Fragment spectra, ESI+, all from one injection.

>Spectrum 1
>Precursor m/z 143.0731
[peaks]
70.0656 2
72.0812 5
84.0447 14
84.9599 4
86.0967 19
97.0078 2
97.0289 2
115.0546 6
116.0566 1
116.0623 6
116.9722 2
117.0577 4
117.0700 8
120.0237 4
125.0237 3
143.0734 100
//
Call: Losses from the precursor: HCN to 116.0623. Low-mass fragments fit 115.0546 C9H7+. No confident formula. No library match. Retention 450 s.

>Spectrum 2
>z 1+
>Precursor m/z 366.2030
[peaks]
70.0655 9 (C4H8N+)
72.0811 5 (C4H10N+)
84.0446 8 (C4H6NO+)
86.0966 53 (C5H12N+)
102.0551 15 (C4H8NO2+)
120.0810 100 (C8H10N+)
155.0817 9 (C7H11N2O2+)
166.0866 16 (C9H12NO2+)
173.0924 14 (C7H13N2O3+ (C11H15NO2 lost))
201.0872 7 (C8H13N2O4+ (C10H15NO lost))
219.1509 4
233.1653 35 (C14H21N2O+ (C4H7NO4 lost))
261.1598 6 (C15H21N2O2+ (C3H7NO3 lost))
//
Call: Tentatively Phe-Leu-Ser, CC(C)CC(NC(=O)C(N)Cc1ccccc1)C(=O)NC(CO)C(=O)O or a related isomer (C18H27N3O5, [M+H]+). (p = 0.52). Retention 459 s.
Possible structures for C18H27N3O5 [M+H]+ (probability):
- Phe-Ile-Ser, CCC(C)C(NC(=O)C(N)Cc1ccccc1)C(=O)NC(CO)C(=O)O: 0.17
- Phe-Leu-Ser, CC(C)CC(NC(=O)C(N)Cc1ccccc1)C(=O)NC(CO)C(=O)O: 0.17
- Leu-Phe-Ser, CC(C)CC(N)C(=O)NC(Cc1ccccc1)C(=O)NC(CO)C(=O)O: 0.03
- something else: 0.63

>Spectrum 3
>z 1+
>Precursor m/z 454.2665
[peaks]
70.0656 100 (C4H8N+)
141.1024 34 (C7H13N2O+)
169.0975 34 (C8H13N2O2+)
215.1396 88 (C10H19N2O3+)
240.1347 7 (C11H18N3O3+)
286.1762 9 (C13H24N3O4+ (C8H12N2O2 lost))
454.2720 13 (C21H36N5O6+ (precursor))
//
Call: [M+H]+ of C21H35N5O6; probably CC(N)C(=O)N1CCCC1C(=O)NC(C)C(=O)N1CCCC1C(=O)NC(C(=O)O)C(C)C or a near isomer. (p = 0.75). Retention 451 s.
Possible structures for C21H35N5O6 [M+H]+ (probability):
- CC(N)C(=O)N1CCCC1C(=O)NC(C)C(=O)N1CCCC1C(=O)NC(C(=O)O)C(C)C: 0.75
- something else: 0.25

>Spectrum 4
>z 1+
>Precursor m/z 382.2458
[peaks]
70.0656 7 (C4H8N+)
83.0607 4 (C4H7N2+)
86.0967 19 (C5H12N+)
110.0715 100 (C5H8N3+)
120.0810 6 (C8H10N+)
136.0759 7 (C8H10NO+)
138.0664 6 (C6H8N3O+)
156.0772 17 (C6H10N3O2+)
178.1343 24 (C10H16N3+)
220.1187 4 (C10H14N5O+ (C8H18O3 lost))
223.1559 40 (C11H19N4O+ (C7H13NO3 lost))
251.1506 30 (C12H19N4O2+ (C6H13NO2 lost))
382.2457 11 (C18H32N5O4+ (precursor))
//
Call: Tentatively CCC(C)C(N)C(=O)NC(Cc1cnc[nH]1)C(=O)NC(CC(C)C)C(=O)O or a related isomer (C18H31N5O4, [M+H]+). Class: Polypeptides. (p = 0.52). Retention 453 s.
Possible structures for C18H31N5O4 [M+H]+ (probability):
- CC(C)CC(N)C(=O)NC(Cc1cnc[nH]1)C(=O)NC(CC(C)C)C(=O)O: 0.15
- CCC(C)C(NC(=O)C(Cc1cnc[nH]1)NC(=O)C(N)CC(C)C)C(=O)O: 0.09
- CCC(C)C(N)C(=O)NC(Cc1cnc[nH]1)C(=O)NC(CC(C)C)C(=O)O: 0.05
- CCC(C)C(N)C(=O)NC(Cc1cnc[nH]1)C(=O)NC(C(=O)O)C(C)CC: 0.04
- something else: 0.67

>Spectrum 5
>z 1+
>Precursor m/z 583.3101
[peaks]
70.0655 100 (C4H8N+)
141.1024 14 (C7H13N2O+)
169.0975 12 (C8H13N2O2+)
173.0925 7 (C7H13N2O3+)
201.0872 6 (C8H13N2O4+)
215.1396 99 (C10H19N2O3+)
280.1293 13 (C13H18N3O4+)
298.1393 5 (C13H20N3O5+)
351.1671 4
369.1777 5 (C16H25N4O6+)
383.2296 16
//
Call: C26H43N6O9+; most likely C26H42N6O9 as [M+H]+. No structure assigned. Class: Polypeptides. (p = 0.84). Retention 459 s.

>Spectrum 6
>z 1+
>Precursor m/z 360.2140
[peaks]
70.0655 8 (C4H8N+)
72.0812 36 (C4H10N+)
86.0966 100 (C5H12N+)
148.0606 8 (C5H10NO4+)
185.1651 43 (C10H21N2O+ (C6H9NO5 lost))
199.1808 6 (C11H23N2O+ (C5H7NO5 lost))
213.1601 16 (C11H21N2O2+ (C5H9NO4 lost))
247.1293 7 (C10H19N2O5+ (C6H11NO lost))
//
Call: Tentatively Ile-Val-Glu, CCC(C)C(N)C(=O)NC(C(=O)NC(CCC(=O)O)C(=O)O)C(C)C or a related isomer (C16H29N3O6, [M+H]+). (p = 0.52). Retention 457 s.
Possible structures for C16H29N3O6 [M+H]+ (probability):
- Ile-Val-Glu, CCC(C)C(N)C(=O)NC(C(=O)NC(CCC(=O)O)C(=O)O)C(C)C: 0.29
- Leu-Val-Glu, CC(C)CC(N)C(=O)NC(C(=O)NC(CCC(=O)O)C(=O)O)C(C)C: 0.06
- Val-Ile-Glu, CCC(C)C(NC(=O)C(N)C(C)C)C(=O)NC(CCC(=O)O)C(=O)O: 0.04
- something else: 0.61

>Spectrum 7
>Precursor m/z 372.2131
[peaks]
70.0656 13 (C4H8N+)
95.0605 68 (C5H7N2+)
112.0871 39 (C5H10N3+)
192.1499 11 (C11H18N3+ (C6H12O6 lost))
210.1606 100 (C11H20N3O+ (C6H10O5 lost))
372.2137 24 (C17H30N3O6+ (precursor))
//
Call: C17H30N3O6+; most likely C17H29N3O6 as [M+H]+. No structure assigned. (p = 0.79). Retention 455 s.
Possible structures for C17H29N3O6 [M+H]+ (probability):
- CCCCCC(=O)NCCc1cncn1C1OC(CO)C(O)C(O)C1O (in silico): 0.13
- something else: 0.87

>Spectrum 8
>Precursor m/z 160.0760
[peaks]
115.0544 9 (C9H7+ (CH3NO lost))
116.0576 5
117.0576 8 (C8H7N+•)
118.0658 35 (C8H8N+ (C2H2O lost))
130.0653 8 (C9H8N+ (CH2O lost))
131.0683 17
132.0446 3 (C8H6NO+ (C2H4 lost))
132.0811 62 (C9H10N+ (CO lost))
133.0845 70
142.0654 9 (C10H8N+ (H2O lost))
142.0864 4
143.0689 12
160.0761 100 (C10H10NO+ (precursor))
//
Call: C10H10NO+; most likely C10H9NO as [M+H]+. No structure assigned. (p = 0.73). Retention 451 s.

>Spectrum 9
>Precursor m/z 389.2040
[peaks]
70.0656 7 (C4H8N+)
72.0812 23 (C4H10N+)
84.0447 8 (C4H6NO+)
84.0811 4 (C5H10N+)
86.0967 100 (C5H12N+)
129.1024 29 (C6H13N2O+)
141.1024 6 (C7H13N2O+)
144.0658 15 (C6H10NO3+)
155.1182 7 (C8H15N2O+)
157.0975 9 (C7H13N2O2+)
161.0924 11 (C6H13N2O3+)
162.0766 5 (C6H12NO4+)
173.1288 6 (C8H17N2O2+)
183.1133 5 (C9H15N2O2+)
200.1397 18 (C9H18N3O2+ (C7H11NO5 lost))
201.1237 10 (C9H17N2O3+ (C7H12N2O4 lost))
215.1397 8 (C10H19N2O3+ (C6H10N2O4 lost))
233.1501 11 (C10H21N2O4+ (C6H8N2O3 lost))
//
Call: Tentatively Gln-Leu-Glu, CC(C)CC(NC(=O)C(N)CCC(N)=O)C(=O)NC(CCC(=O)O)C(=O)O or a related isomer (C16H28N4O7, [M+H]+). This scan alone may not settle the call. (p = 0.51). Retention 457 s.
Possible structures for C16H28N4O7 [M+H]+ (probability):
- Gln-Leu-Glu, CC(C)CC(NC(=O)C(N)CCC(N)=O)C(=O)NC(CCC(=O)O)C(=O)O: 0.33
- Gln-Ile-Glu, CCC(C)C(NC(=O)C(N)CCC(N)=O)C(=O)NC(CCC(=O)O)C(=O)O: 0.03
- something else: 0.64

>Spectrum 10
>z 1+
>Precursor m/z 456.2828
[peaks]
70.0655 94 (C4H8N+)
72.0811 22 (C4H10N+)
86.0966 5 (C5H12N+)
141.1024 6 (C7H13N2O+)
143.1181 13 (C7H15N2O+)
161.0924 4 (C6H13N2O3+)
169.0974 5 (C8H13N2O2+)
169.1338 9 (C9H17N2O+)
171.1131 19 (C8H15N2O2+)
197.1286 7 (C10H17N2O2+)
215.1395 100 (C10H19N2O3+)
286.1763 12 (C13H24N3O4+ (C8H14N2O2 lost))
//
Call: Tentatively CC(N)C(=O)NC(C)C(=O)N1CCCC1C(=O)NC(C(=O)NC(C(=O)O)C(C)C)C(C)C or a related isomer (C21H37N5O6, [M+H]+). (p = 0.51). Retention 459 s.

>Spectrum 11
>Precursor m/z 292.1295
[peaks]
70.0655 26 (C4H8N+)
72.0812 6 (C4H10N+)
86.0966 5 (C5H12N+)
115.0502 10 (C4H7N2O2+ (C10H11NO2 lost))
118.0653 4 (C8H8N+ (C6H10N2O4 lost))
130.0654 8 (C9H8N+ (C5H10N2O4 lost))
132.0810 12 (C9H10N+ (C5H8N2O4 lost))
144.0810 9 (C10H10N+ (C4H8N2O4 lost))
146.0602 35 (C9H8NO+ (C5H10N2O3 lost))
159.0920 9 (C10H11N2+ (C4H7NO4 lost))
170.0603 5 (C11H8NO+ (C3H10N2O3 lost))
188.0709 100 (C11H10NO2+ (C3H8N2O2 lost))
205.0975 40 (C11H13N2O2+ (C3H5NO2 lost))
246.1238 10 (C13H16N3O2+ (CH2O2 lost))
292.1292 15 (C14H18N3O4+ (precursor))
//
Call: Tentatively NC(CO)C(=O)NC(Cc1c[nH]c2ccccc12)C(=O)O or a related isomer (C14H17N3O4, [M+H]+). Class: Carboxylic acids and derivatives. (p = 0.68). Retention 458 s.
Possible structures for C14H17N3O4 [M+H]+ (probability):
- NC(CO)C(=O)NC(Cc1c[nH]c2ccccc12)C(=O)O: 0.68
- something else: 0.32

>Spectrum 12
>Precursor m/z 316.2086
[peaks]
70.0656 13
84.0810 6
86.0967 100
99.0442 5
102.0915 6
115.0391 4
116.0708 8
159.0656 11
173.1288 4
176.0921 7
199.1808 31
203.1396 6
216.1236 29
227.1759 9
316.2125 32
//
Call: Low-mass fragments fit 116.0708 C5H10NO2+, 102.0915 C5H12NO+, 86.0967 C5H12N+, 84.0810 C5H10N+, 70.0656 C4H8N+. No confident formula. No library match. Retention 451 s.

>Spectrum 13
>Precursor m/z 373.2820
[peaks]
70.0655 16 (C4H8N+)
72.0812 23 (C4H10N+)
84.0446 21 (C4H6NO+)
84.0810 100 (C5H10N+)
86.0966 69 (C5H12N+)
101.1075 5 (C5H13N2+)
116.0708 4 (C5H10NO2+)
120.0810 8 (C8H10N+)
129.1024 88 (C6H13N2O+)
144.0658 49 (C6H10NO3+)
161.0924 54 (C6H13N2O3+)
185.1652 14 (C10H21N2O+ (C8H16N2O3 lost))
197.1651 9 (C11H21N2O+ (C7H16N2O3 lost))
199.1808 5 (C11H23N2O+ (C7H14N2O3 lost))
242.1866 7 (C12H24N3O2+ (C6H13NO2 lost))
373.2821 28 (C18H37N4O4+ (precursor))
//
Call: Tentatively Leu-Lys-Leu, CC(C)CC(N)C(=O)NC(CCCCN)C(=O)NC(CC(C)C)C(=O)O or a related isomer (C18H36N4O4, [M+H]+). (p = 0.52). Retention 454 s.

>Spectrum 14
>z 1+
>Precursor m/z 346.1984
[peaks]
70.0656 7 (C4H8N+)
83.0494 4 (C5H7O+)
84.0447 16 (C4H6NO+)
86.0967 100 (C5H12N+)
102.0552 7 (C4H8NO2+)
104.0708 7 (C4H10NO2+)
122.0272 5
144.0658 19 (C6H10NO3+)
147.0807 11 (C10H11O+ (C5H17N3O5 lost))
157.1339 26 (C8H17N2O+ (C7H11NO5 lost))
162.0764 32 (C6H12NO4+ (C9H16N2O2 lost))
185.1288 6 (C9H17N2O2+ (C6H11NO4 lost))
197.1290 4 (C10H17N2O2+ (C5H11NO4 lost))
199.1808 17 (C11H23N2O+ (C4H5NO5 lost))
207.1020 14 (C12H15O3+ (C3H13N3O3 lost))
215.1397 9 (C10H19N2O3+ (C5H9NO3 lost))
227.1758 6 (C12H23N2O2+ (C3H5NO4 lost))
//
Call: Best ion formula, uncertain: C15H28N3O6+. (p = 0.77). Retention 460 s.

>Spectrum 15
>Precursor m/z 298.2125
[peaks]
81.0450 19 (C4H5N2+)
95.0605 6 (C5H7N2+)
107.0605 10 (C6H7N2+ (C9H21NO3 lost))
124.0872 15 (C6H10N3+ (C9H18O3 lost))
125.0711 17 (C6H9N2O+ (C9H19NO2 lost))
136.0620 100
142.0977 13 (C6H12N3O+ (C9H16O2 lost))
280.2020 45 (C15H26N3O2+ (H2O lost))
298.2123 34 (C15H28N3O3+ (precursor))
//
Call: Best ion formula, uncertain: C15H28N3O3+. This scan alone may not settle the call. (p = 0.78). Retention 458 s.

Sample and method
Organism or sample type: Solanum lycopersicum
Instrument: Q Exactive
Study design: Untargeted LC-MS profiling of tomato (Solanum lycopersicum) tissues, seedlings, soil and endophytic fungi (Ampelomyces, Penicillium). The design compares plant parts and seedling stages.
This injection: material: Seed; method: Scherzo column, positive ESI, Q Exactive; extract: methanol-water (1:1)
Data set: Tomato Endophyte Positive Mode
Accession: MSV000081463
